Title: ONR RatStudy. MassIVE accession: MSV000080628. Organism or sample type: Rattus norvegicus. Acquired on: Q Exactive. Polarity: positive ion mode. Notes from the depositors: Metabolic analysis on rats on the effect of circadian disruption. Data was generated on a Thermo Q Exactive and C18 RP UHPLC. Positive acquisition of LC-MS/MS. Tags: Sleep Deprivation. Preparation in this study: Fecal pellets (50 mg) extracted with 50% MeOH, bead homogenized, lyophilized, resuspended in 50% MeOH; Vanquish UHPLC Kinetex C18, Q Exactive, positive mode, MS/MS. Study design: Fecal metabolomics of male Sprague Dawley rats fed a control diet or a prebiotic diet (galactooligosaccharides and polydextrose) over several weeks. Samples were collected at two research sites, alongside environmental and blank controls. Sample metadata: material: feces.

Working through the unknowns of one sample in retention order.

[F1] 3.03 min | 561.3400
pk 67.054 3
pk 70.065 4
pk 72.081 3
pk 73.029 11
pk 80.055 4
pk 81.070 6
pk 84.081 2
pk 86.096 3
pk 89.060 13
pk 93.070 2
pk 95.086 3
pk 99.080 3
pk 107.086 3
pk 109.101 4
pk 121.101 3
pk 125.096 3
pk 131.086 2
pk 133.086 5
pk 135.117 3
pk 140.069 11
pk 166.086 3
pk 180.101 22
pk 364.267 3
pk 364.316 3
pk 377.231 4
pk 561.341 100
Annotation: By mass alone: 135.117 C10H15+, 131.086 C10H11+, 109.101 C8H13+, 107.086 C8H11+, 95.086 C7H11+, 93.070 C7H9+, 89.060 C4H9O2+, 86.096 C5H12N+, 84.081 C5H10N+, 81.070 C6H9+, 73.029 C3H5O2+, 72.081 C4H10N+, 70.065 C4H8N+, 67.054 C5H7+. Possible markers: 89.060 (polyethylene glycol unit), 70.065 (proline immonium). Formula: undetermined. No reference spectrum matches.

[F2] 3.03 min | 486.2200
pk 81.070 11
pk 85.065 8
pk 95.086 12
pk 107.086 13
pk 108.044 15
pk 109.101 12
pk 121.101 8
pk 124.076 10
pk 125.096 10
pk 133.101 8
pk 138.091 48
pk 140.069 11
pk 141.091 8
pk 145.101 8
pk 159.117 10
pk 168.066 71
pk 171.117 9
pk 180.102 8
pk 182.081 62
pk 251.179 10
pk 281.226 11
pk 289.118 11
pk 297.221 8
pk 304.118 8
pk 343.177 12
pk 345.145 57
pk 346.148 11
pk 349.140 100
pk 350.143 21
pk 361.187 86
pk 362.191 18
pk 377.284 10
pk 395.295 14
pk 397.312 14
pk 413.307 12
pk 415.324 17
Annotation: By mass alone: 171.117 C13H15+, 159.117 C12H15+, 145.101 C11H13+, 109.101 C8H13+, 107.086 C8H11+, 95.086 C7H11+, 81.070 C6H9+. Formula: undetermined. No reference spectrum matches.

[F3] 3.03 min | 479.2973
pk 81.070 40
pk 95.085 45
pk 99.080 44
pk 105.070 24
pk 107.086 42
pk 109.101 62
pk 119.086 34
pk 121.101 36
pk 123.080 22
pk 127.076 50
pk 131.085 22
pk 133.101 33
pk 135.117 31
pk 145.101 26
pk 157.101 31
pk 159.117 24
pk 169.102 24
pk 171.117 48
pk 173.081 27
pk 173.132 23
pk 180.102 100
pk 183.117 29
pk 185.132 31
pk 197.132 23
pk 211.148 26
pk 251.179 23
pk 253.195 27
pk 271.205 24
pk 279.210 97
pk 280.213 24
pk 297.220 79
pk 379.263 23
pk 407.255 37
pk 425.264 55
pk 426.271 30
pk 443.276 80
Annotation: Tentative composition C27H43O7+. This scan alone may not settle the call.
Peaks:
443.276: C27H39O5+
379.263: C26H35O2+
297.220: C21H29O+
271.205: C19H27O+
253.195: C19H25+
251.179: C19H23+
211.148: C16H19+
197.132: C15H17+
185.132: C14H17+
183.117: C14H15+
173.132: C13H17+
173.081: C8H13O4+
171.117: C13H15+
169.102: C13H13+
159.117: C12H15+
157.101: C12H13+
145.101: C11H13+
135.117: C10H15+
131.085: C10H11+
127.076: C7H11O2+
123.080: C8H11O+
119.086: C9H11+
109.101: C8H13+
107.086: C8H11+
105.070: C8H9+
99.080: C6H11O+
95.085: C7H11+
81.070: C6H9+

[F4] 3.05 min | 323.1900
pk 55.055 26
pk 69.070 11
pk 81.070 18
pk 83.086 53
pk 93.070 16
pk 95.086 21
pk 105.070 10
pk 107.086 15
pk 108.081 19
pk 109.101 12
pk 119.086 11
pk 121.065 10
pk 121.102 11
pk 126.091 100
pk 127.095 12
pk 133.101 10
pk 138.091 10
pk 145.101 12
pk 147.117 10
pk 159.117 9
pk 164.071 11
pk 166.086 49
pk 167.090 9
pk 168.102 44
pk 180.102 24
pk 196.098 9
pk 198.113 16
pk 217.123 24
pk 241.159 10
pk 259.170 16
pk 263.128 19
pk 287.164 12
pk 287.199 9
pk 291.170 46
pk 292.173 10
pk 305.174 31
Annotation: By mass alone: 159.117 C12H15+, 147.117 C11H15+, 145.101 C11H13+, 119.086 C9H11+, 109.101 C8H13+, 108.081 C7H10N+, 107.086 C8H11+, 105.070 C8H9+, 95.086 C7H11+, 93.070 C7H9+, 83.086 C6H11+, 81.070 C6H9+, 69.070 C5H9+, 55.055 C4H7+. Formula: undetermined. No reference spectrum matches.

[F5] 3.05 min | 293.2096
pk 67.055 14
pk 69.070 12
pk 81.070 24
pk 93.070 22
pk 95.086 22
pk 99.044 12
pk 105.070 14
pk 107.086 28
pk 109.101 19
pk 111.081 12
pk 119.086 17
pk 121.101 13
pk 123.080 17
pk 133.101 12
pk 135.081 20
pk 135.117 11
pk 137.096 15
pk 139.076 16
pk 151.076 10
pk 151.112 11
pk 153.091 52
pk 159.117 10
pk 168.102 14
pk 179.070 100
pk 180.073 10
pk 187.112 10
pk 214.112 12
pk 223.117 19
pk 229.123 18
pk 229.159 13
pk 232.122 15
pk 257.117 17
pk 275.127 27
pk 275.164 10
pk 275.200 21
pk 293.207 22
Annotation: Tentative composition C18H29O3+.
Peaks:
275.200: C18H27O2+
229.159: C16H21O+
179.070: C10H11O3+
159.117: C12H15+
153.091: C9H13O2+
151.112: C10H15O+
151.076: C9H11O2+
139.076: C8H11O2+
137.096: C9H13O+
135.117: C10H15+
135.081: C9H11O+
123.080: C8H11O+
119.086: C9H11+
111.081: C7H11O+
109.101: C8H13+
107.086: C8H11+
105.070: C8H9+
99.044: C5H7O2+
95.086: C7H11+
93.070: C7H9+
81.070: C6H9+
69.070: C5H9+
67.055: C5H7+

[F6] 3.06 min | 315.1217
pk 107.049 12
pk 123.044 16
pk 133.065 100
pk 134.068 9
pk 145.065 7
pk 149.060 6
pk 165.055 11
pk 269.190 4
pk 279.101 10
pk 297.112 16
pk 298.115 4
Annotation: Tentatively 6-Hydroxyenterolactone, O=C1OCC(Cc2cccc(O)c2)C1Cc1cc(O)ccc1O or a related isomer (C18H18O5, [M+H]+).
Peaks:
297.112: C18H17O4+
279.101: C18H15O3+
165.055: C9H9O3+
149.060: C9H9O2+
145.065: C10H9O+
133.065: C9H9O+
123.044: C7H7O2+
107.049: C7H7O+
Possible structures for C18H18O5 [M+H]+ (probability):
5-Hydroxyenterolactone, O=C1OCC(Cc2cccc(O)c2)C1Cc1cc(O)cc(O)c1, p=0.26
4'-Hydroxyenterolactone, O=C1OCC(Cc2ccc(O)c(O)c2)C1Cc1cccc(O)c1, p=0.10
4-Hydroxyenterolactone, O=C1OCC(Cc2cccc(O)c2)C1Cc1ccc(O)c(O)c1, p=0.08
6'-Hydroxyenterolactone, O=C1OCC(Cc2cc(O)ccc2O)C1Cc1cccc(O)c1, p=0.04
6-Hydroxyenterolactone, O=C1OCC(Cc2cccc(O)c2)C1Cc1cc(O)ccc1O, p=0.04
something else, p=0.48

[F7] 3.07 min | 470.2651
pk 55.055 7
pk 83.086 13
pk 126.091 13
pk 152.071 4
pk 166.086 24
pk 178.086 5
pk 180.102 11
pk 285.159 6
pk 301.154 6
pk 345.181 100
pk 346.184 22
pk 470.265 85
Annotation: By mass alone: 83.086 C6H11+, 55.055 C4H7+. Ranked ion formulas (unconfirmed): C26H36N3O5+ 0.19. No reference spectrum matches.

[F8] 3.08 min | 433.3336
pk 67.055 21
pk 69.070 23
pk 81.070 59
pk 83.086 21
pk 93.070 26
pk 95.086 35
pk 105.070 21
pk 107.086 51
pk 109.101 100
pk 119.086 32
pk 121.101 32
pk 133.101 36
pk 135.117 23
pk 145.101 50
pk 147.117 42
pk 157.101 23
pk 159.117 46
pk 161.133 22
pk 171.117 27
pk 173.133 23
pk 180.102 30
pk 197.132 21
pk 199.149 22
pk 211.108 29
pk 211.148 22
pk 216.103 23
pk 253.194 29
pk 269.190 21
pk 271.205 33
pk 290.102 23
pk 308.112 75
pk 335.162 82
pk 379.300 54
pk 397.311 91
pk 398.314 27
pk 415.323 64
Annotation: Composition C27H45O4+; not identified further. Likely class: Steroids and steroid derivatives. This scan alone may not settle the call.
Peaks:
415.323: C27H43O3+
397.311: C27H41O2+
379.300: C27H39O+
271.205: C19H27O+
211.148: C16H19+
199.149: C15H19+
197.132: C15H17+
173.133: C13H17+
171.117: C13H15+
161.133: C12H17+
159.117: C12H15+
157.101: C12H13+
147.117: C11H15+
145.101: C11H13+
135.117: C10H15+
119.086: C9H11+
109.101: C8H13+
107.086: C8H11+
105.070: C8H9+
95.086: C7H11+
93.070: C7H9+
83.086: C6H11+
81.070: C6H9+
69.070: C5H9+
67.055: C5H7+

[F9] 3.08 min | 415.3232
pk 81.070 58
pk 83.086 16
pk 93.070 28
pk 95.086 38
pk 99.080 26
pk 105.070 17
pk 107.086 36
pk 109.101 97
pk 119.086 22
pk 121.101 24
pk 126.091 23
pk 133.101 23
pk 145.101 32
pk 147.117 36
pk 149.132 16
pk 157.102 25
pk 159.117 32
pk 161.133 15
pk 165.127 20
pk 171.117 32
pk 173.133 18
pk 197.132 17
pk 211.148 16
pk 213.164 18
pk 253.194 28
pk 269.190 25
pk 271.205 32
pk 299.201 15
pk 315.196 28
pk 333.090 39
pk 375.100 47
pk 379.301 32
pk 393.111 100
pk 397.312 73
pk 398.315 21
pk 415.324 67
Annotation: Composition C27H43O3+; not identified further. Likely class: Steroids and steroid derivatives.
Peaks:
415.324: precursor
397.312: C27H41O2+
379.301: C27H39O+
315.196: C20H27O3+
299.201: C20H27O2+
271.205: C19H27O+
269.190: C19H25O+
253.194: C19H25+
213.164: C16H21+
211.148: C16H19+
197.132: C15H17+
173.133: C13H17+
171.117: C13H15+
165.127: C11H17O+
161.133: C12H17+
159.117: C12H15+
157.102: C12H13+
149.132: C11H17+
147.117: C11H15+
145.101: C11H13+
119.086: C9H11+
109.101: C8H13+
107.086: C8H11+
105.070: C8H9+
99.080: C6H11O+
95.086: C7H11+
93.070: C7H9+
83.086: C6H11+
81.070: C6H9+

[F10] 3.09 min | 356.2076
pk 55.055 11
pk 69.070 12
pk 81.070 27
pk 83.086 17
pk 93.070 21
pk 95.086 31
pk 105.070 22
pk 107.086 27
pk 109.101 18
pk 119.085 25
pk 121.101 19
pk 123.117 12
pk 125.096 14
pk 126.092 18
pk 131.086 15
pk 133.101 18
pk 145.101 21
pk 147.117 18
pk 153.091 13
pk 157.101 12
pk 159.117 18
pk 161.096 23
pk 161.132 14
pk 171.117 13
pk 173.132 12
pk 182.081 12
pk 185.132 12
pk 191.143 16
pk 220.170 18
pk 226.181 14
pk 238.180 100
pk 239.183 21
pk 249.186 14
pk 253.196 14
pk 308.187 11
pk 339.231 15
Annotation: Tentative composition C18H30NO6+. This scan alone may not settle the call.
Peaks:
308.187: C17H26NO4+
249.186: C16H25O2+
238.180: C14H24NO2+
226.181: C13H24NO2+
220.170: C14H22NO+
191.143: C13H19O+
185.132: C14H17+
182.081: C9H12NO3+
173.132: C13H17+
171.117: C13H15+
161.132: C12H17+
161.096: C11H13O+
159.117: C12H15+
157.101: C12H13+
153.091: C9H13O2+
147.117: C11H15+
145.101: C11H13+
131.086: C10H11+
126.092: C7H12NO+
125.096: C8H13O+
123.117: C9H15+
119.085: C9H11+
109.101: C8H13+
107.086: C8H11+
105.070: C8H9+
95.086: C7H11+
93.070: C7H9+
83.086: C6H11+
81.070: C6H9+
69.070: C5H9+
55.055: C4H7+

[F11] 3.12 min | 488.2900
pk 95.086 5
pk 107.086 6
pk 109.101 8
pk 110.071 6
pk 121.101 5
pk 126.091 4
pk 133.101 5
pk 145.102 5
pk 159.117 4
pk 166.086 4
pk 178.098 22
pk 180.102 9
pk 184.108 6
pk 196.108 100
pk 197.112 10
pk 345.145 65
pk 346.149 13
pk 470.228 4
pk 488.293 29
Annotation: By mass alone: 109.101 C8H13+, 107.086 C8H11+, 95.086 C7H11+. Ranked ion formulas (unconfirmed): C30H38N3O3+ 0.11. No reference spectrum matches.

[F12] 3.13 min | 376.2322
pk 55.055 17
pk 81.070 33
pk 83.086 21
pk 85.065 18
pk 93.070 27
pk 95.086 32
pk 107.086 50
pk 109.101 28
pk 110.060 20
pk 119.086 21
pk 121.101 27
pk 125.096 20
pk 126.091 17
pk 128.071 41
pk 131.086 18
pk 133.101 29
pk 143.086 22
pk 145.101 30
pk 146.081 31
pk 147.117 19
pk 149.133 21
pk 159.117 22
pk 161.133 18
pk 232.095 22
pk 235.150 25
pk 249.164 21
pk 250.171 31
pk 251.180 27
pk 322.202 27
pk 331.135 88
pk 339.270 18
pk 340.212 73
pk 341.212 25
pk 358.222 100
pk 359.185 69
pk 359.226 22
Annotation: Likely formula C18H33NO7 ([M+H]+, ion C18H34NO7+).
Peaks:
358.222: C18H32NO6+
340.212: C18H30NO5+
322.202: C18H28NO4+
161.133: C12H17+
159.117: C12H15+
149.133: C11H17+
147.117: C11H15+
146.081: C6H12NO3+
145.101: C11H13+
143.086: C11H11+
131.086: C10H11+
128.071: C6H10NO2+
126.091: C7H12NO+
125.096: C8H13O+
119.086: C9H11+
110.060: C6H8NO+
109.101: C8H13+
107.086: C8H11+
95.086: C7H11+
93.070: C7H9+
85.065: C5H9O+
83.086: C6H11+
81.070: C6H9+
55.055: C4H7+

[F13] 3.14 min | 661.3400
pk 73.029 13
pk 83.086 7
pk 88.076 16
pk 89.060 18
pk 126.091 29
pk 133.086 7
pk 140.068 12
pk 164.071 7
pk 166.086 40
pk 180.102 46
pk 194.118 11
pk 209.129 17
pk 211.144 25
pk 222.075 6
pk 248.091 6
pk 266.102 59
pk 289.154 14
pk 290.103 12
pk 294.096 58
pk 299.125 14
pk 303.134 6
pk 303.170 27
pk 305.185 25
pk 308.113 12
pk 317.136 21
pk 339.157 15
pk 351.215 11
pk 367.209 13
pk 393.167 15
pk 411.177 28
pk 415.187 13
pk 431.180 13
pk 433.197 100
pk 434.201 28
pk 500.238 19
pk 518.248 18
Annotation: Tentative composition C33H49N4O10+.
Peaks:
518.248: C26H36N3O8+
500.238: C26H34N3O7+
415.187: C22H27N2O6+
308.113: C15H18NO6+
305.185: C17H25N2O3+
303.170: C17H23N2O3+
303.134: C16H19N2O4+
299.125: C13H19N2O6+
294.096: C14H16NO6+
290.103: C15H16NO5+
289.154: C16H21N2O3+
266.102: C13H16NO5+
248.091: C13H14NO4+
222.075: C11H12NO4+
211.144: C11H19N2O2+
209.129: C11H17N2O2+
194.118: C11H16NO2+
180.102: C10H14NO2+
166.086: C9H12NO2+
164.071: C9H10NO2+
126.091: C7H12NO+
89.060: C4H9O2+
88.076: C4H10NO+
83.086: C6H11+
73.029: C3H5O2+

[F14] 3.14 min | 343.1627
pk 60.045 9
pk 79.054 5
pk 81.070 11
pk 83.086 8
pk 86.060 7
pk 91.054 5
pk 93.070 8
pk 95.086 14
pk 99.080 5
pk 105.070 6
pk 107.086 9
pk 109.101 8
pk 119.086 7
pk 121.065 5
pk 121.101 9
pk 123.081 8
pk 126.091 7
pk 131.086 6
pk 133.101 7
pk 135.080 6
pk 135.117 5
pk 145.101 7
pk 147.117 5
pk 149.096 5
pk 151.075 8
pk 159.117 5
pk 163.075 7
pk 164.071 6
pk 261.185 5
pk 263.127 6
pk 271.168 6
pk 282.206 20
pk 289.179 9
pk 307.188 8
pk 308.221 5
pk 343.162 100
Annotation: Likely formula C17H24N2O4 ([M+Na]+, ion C17H24N2NaO4+). This ion alone may not settle the call.
Peaks:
343.162: precursor
271.168: C16H24NaO2+
164.071: C9H10NO2+
163.075: C10H11O2+
159.117: C12H15+
151.075: C9H11O2+
149.096: C10H13O+
147.117: C11H15+
145.101: C11H13+
135.117: C10H15+
135.080: C9H11O+
131.086: C10H11+
126.091: C7H12NO+
123.081: C8H11O+
121.065: C8H9O+
119.086: C9H11+
109.101: C8H13+
107.086: C8H11+
105.070: C8H9+
99.080: C6H11O+
95.086: C7H11+
93.070: C7H9+
91.054: C7H7+
86.060: C4H8NO+
83.086: C6H11+
81.070: C6H9+
79.054: C6H7+
60.045: C2H6NO+

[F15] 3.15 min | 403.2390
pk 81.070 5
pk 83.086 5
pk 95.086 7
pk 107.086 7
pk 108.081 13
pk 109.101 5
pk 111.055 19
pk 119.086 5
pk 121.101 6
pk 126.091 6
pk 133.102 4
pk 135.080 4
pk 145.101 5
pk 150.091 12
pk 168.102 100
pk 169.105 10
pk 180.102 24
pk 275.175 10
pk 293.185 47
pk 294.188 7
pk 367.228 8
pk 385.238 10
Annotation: By mass alone: 145.101 C11H13+, 111.055 C5H7N2O+, 109.101 C8H13+, 108.081 C7H10N+, 107.086 C8H11+, 95.086 C7H11+, 83.086 C6H11+. Formula: undetermined. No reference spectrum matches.

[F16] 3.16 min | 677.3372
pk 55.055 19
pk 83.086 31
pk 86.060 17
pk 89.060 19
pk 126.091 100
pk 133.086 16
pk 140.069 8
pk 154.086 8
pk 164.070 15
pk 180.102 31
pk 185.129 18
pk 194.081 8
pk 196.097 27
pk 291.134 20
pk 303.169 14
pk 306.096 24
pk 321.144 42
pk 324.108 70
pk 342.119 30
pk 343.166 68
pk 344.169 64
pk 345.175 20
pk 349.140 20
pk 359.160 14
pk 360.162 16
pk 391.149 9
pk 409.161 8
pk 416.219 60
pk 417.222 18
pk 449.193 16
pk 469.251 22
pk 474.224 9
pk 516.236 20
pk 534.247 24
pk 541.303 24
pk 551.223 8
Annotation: By mass alone: 89.060 C4H9O2+, 86.060 C4H8NO+, 83.086 C6H11+, 55.055 C4H7+. Possible markers: 89.060 (polyethylene glycol unit). Formula: undetermined. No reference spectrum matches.
